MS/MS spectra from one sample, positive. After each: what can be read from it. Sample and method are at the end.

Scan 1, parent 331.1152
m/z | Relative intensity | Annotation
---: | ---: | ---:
95.0486 | 11 | 
105.0323 | 290 | 
106.0351 | 27 | 
111.0423 | 12 | 
121.0274 | 327 | 
122.0301 | 21 | 
149.0584 | 999 | C7H10NaO2+ (C9H10O4 lost)
150.0619 | 80 | 
165.0534 | 719 | C7H10NaO3+ (C9H10O3 lost)
166.0566 | 69 | 
Interpretation: C16H20NaO6+; most likely C16H20O6 as [M+Na]+. No structure assigned. This scan alone may not settle the call. Observed at 5.2 min.
Candidates for C16H20O6 [M+Na]+, with the chance of each: 2-[2-(2-prop-2-enoyloxyethoxy)ethoxy]ethyl benzoate, C=CC(=O)OCCOCCOCCOC(=O)c1ccccc1 7%; CCOC(=O)CC1(C2(c3ccccc3)OCCO2)OCCO1 6%; not listed 87%

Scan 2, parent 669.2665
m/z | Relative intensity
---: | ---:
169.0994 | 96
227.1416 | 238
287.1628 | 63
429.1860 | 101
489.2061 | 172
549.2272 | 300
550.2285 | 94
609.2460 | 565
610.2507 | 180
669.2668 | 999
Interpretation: Neutral losses: C2H4O2 to 609.2460. Observed at 5.3 min.

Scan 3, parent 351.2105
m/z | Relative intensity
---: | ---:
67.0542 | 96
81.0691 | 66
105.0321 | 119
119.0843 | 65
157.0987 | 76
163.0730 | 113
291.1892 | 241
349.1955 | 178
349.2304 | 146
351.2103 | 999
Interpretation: Neutral losses: C2H4O2 to 291.1892. Low-mass fragments fit 81.0691 C6H9+, 67.0542 C5H7+. Observed at 5.5 min.

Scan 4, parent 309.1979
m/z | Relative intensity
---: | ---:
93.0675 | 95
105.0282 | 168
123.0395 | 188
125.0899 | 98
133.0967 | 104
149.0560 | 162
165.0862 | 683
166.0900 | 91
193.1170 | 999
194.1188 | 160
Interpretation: Unknown. Observed at 6.4 min.

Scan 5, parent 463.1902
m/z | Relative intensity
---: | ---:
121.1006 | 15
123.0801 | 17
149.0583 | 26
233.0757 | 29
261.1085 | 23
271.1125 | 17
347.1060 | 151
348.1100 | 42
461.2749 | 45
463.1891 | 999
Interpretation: Low-mass fragments fit 121.1006 C9H13+. Observed at 5.3 min.

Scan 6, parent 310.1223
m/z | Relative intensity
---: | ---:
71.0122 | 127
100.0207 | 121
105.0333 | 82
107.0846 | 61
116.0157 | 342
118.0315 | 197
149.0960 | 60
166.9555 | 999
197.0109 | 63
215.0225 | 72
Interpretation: Tentative composition C12H25NO4PS+. Observed at 5.0 min.

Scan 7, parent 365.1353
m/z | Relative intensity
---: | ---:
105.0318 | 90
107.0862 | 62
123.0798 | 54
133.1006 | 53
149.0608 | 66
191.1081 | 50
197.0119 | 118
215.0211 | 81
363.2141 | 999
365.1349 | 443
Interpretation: Low-mass fragments fit 133.1006 C10H13+, 107.0862 C8H11+. Observed at 4.9 min.

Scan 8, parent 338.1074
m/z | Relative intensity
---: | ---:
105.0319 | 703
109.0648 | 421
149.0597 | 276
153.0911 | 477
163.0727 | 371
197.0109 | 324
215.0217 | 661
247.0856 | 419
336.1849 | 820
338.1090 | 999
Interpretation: Unknown. Observed at 4.9 min.

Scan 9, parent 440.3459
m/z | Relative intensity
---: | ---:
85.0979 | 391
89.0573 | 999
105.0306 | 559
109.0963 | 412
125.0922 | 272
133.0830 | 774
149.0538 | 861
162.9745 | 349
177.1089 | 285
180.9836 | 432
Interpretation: No confident match or formula. Observed at 6.5 min.

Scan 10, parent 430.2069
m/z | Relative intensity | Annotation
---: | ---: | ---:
105.0337 | 142 | C7H5O+
125.0950 | 59 | 
131.0861 | 60 | C10H11+
149.0592 | 999 | C9H9O2+
150.0634 | 82 | 
175.1110 | 175 | C12H15O+
193.0843 | 67 | 
227.1278 | 119 | C12H19O4+
235.1330 | 237 | C14H19O3+ (C6H13NO6 lost)
245.1380 | 78 | C12H21O5+ (C8H11NO4 lost)
Interpretation: C20H32NO9+; most likely C20H28O9 as [M+NH4]+. No structure assigned. Observed at 4.8 min.

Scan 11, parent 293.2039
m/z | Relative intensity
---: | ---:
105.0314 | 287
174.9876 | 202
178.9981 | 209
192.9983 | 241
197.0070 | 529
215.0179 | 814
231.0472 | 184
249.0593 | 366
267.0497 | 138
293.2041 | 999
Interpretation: Unknown. Observed at 6.3 min.

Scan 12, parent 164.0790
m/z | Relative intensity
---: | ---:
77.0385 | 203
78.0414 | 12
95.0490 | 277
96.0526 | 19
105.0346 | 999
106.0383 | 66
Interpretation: Tentative composition C10H11O2+. The selected precursor is its M+1 isotope peak. Observed at 4.5 min.

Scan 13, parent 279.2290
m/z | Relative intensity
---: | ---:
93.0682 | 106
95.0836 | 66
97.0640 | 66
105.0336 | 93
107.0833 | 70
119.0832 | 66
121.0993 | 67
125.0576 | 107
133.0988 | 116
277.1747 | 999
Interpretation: Unassigned. Observed at 5.5 min.

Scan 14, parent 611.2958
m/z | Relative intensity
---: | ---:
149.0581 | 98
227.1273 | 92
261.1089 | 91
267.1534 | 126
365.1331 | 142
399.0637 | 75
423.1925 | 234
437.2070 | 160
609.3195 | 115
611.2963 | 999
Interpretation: Unknown. Observed at 5.6 min.

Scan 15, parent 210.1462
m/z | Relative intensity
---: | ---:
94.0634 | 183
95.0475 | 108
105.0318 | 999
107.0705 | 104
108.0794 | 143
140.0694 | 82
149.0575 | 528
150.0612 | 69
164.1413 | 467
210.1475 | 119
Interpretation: Neutral losses: CH2O2 to 164.1413. Low-mass fragments fit 107.0705 C4H11O3+. Observed at 5.6 min.

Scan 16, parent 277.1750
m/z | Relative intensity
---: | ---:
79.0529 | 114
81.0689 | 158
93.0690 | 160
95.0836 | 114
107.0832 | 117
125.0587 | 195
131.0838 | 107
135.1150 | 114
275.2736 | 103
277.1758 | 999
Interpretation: No confident match or formula. Observed at 5.4 min.

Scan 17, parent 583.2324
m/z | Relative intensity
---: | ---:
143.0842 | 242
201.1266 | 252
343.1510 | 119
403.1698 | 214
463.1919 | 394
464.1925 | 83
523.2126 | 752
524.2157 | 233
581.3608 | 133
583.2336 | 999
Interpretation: Unknown. Observed at 5.0 min.

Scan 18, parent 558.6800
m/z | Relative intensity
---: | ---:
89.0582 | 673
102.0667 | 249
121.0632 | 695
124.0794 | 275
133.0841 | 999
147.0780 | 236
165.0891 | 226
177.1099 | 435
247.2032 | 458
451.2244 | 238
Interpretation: No confident match or formula. Observed at 6.9 min.

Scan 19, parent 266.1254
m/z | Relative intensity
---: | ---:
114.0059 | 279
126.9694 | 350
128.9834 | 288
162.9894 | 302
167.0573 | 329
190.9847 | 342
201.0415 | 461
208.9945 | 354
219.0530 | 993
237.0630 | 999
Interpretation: No confident match or formula. Observed at 5.4 min.

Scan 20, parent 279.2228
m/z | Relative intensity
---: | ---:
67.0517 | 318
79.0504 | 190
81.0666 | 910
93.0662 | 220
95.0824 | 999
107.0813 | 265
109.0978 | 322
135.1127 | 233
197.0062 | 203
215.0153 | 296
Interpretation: No confident match or formula. Observed at 6.6 min.

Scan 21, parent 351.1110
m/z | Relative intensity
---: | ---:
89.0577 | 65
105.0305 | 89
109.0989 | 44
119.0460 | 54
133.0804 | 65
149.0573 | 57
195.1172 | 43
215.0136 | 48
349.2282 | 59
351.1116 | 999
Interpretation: No confident match or formula. Observed at 6.4 min.

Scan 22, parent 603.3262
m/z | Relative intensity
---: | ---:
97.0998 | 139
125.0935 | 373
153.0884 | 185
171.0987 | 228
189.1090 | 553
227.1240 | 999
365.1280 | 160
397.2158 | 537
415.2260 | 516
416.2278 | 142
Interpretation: Not annotated. Observed at 5.8 min.

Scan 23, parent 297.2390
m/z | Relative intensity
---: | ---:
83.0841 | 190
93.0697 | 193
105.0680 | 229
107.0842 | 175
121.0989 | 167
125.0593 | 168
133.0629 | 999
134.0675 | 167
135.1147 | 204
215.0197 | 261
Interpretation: Low-mass fragments fit 93.0697 C7H9+. Observed at 5.5 min.

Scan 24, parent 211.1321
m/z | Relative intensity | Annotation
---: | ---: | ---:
77.0377 | 57 | 
79.0546 | 30 | 
81.0693 | 39 | 
82.9891 | 32 | 
93.0694 | 32 | 
95.0477 | 150 | 
105.0329 | 999 | C7H5O+ (C5H14O2 lost)
106.0349 | 59 | 
149.0592 | 432 | C9H9O2+ (C3H10O lost)
150.0624 | 32 | 
Interpretation: C12H19O3+; most likely C12H18O3 as [M+H]+. No structure assigned. Observed at 5.0 min.

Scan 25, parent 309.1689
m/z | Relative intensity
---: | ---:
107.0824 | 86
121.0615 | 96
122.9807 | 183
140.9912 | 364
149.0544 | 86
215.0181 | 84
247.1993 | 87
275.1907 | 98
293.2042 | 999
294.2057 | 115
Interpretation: No annotation. Observed at 6.3 min.

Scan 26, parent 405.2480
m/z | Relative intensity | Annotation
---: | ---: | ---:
97.1008 | 549 | C7H13+
107.0854 | 230 | C8H11+
125.0956 | 999 | C8H13O+
153.0904 | 159 | C9H13O2+
171.1015 | 404 | C9H15O3+
189.1122 | 572 | C9H17O4+
217.1437 | 518 | C11H21O4+ (C9H16O4 lost)
227.1277 | 545 | C12H19O4+ (C8H18O4 lost)
245.1378 | 669 | C12H21O5+ (C8H16O3 lost)
387.2389 | 431 | C20H35O7+ (H2O lost)
Interpretation: Tentative composition C20H37O8+. Observed at 4.7 min.

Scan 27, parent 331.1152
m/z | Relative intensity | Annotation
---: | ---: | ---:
105.0335 | 283 | C7H5O+
123.0785 | 17 | 
141.0916 | 19 | 
147.1147 | 21 | 
149.0595 | 999 | C9H9O2+ (C7H11NaO4 lost)
150.0630 | 114 | 
197.0160 | 23 | 
212.9841 | 17 | 
215.0213 | 28 | 
331.1149 | 151 | C16H20NaO6+ (precursor)
Interpretation: C16H20NaO6+; most likely C16H20O6 as [M+Na]+. No structure assigned. Observed at 4.8 min.
Candidates for C16H20O6 [M+Na]+, with the chance of each: 2-[2-(2-prop-2-enoyloxyethoxy)ethoxy]ethyl benzoate, C=CC(=O)OCCOCCOCCOC(=O)c1ccccc1 9%; CCOC(=O)CC1(C2(c3ccccc3)OCCO2)OCCO1 8%; not listed 83%

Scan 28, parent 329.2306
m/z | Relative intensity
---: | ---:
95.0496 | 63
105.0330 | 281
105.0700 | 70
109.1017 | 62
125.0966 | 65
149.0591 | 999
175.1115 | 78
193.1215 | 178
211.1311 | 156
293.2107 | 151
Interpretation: Low-mass fragments fit 125.0966 C8H13O+, 109.1017 C8H13+, 105.0700 C8H9+, 95.0496 C6H7O+. Observed at 5.0 min.

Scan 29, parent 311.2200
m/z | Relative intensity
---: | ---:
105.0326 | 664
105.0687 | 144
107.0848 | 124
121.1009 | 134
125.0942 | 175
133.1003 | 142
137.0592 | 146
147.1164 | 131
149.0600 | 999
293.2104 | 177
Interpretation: Low-mass fragments fit 147.1164 C11H15+, 121.1009 C9H13+, 107.0848 C8H11+. Observed at 4.9 min.

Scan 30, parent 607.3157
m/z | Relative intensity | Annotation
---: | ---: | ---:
261.1096 | 78 | C10H17N2O6+
287.1166 | 95 | C19H15N2O+
351.1840 | 96 | 
365.1363 | 163 | C17H21N2O7+
366.1392 | 148 | 
369.1957 | 507 | C25H25N2O+
370.1963 | 76 | 
387.2058 | 999 | C25H27N2O2+
388.2092 | 203 | 
607.3177 | 89 | C33H43N4O7+ (precursor)
Interpretation: Tentative composition C33H43N4O7+. This scan alone may not settle the call. Observed at 4.7 min.

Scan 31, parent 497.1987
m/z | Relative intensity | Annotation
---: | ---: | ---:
117.0701 | 42 | C9H9+
175.1114 | 44 | C12H15O+
257.1154 | 29 | 
259.0938 | 125 | C13H16NaO4+
261.1098 | 999 | C13H18NaO4+
262.1137 | 121 | 
317.1349 | 35 | 
377.1567 | 82 | C18H26NaO7+ (C4H8O4 lost)
437.1780 | 129 | C20H30NaO9+ (C2H4O2 lost)
497.1970 | 134 | C22H34NaO11+ (precursor)
Interpretation: Tentative composition C22H34NaO11+. This scan alone may not settle the call. Observed at 4.8 min.

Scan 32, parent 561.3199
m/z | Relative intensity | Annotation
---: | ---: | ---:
125.0940 | 845 | C6H14NaO+
157.0844 | 465 | C6H14NaO3+
171.0989 | 397 | C7H16NaO3+
189.1089 | 672 | 
213.1092 | 486 | C9H18NaO4+
227.1251 | 999 | C10H20NaO4+
245.1352 | 419 | C10H22NaO5+
355.2071 | 396 | 
373.2173 | 563 | C26H29O2+ (C7H17NaO4 lost)
559.3162 | 331 | 
Interpretation: Tentative composition C33H46NaO6+. Another ion of the same compound would help confirm this. Observed at 5.5 min.

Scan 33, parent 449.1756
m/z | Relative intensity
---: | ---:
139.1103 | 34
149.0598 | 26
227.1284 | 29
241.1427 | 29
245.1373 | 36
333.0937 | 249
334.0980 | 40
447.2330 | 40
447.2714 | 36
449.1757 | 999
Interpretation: Tentative formulas, best first: C16H30N2NaO11+ (81% of fragment height). Observed at 5.0 min.

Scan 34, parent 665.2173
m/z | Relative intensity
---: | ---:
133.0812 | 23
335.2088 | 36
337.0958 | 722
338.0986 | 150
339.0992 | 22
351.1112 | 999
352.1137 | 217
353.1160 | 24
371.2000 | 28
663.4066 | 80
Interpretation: Tentative formulas, best first: C25H37N4O17+ (83% of fragment height). Observed at 6.4 min.

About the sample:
Organism: Homo sapiens
Acquired on: maXis
Preparation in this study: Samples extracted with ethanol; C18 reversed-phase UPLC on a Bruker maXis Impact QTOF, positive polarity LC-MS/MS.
Clinical group: healthy late preterm infant
Method: C18 RP-UPLC maXis Impact positive mode
Material: oral cavity swab
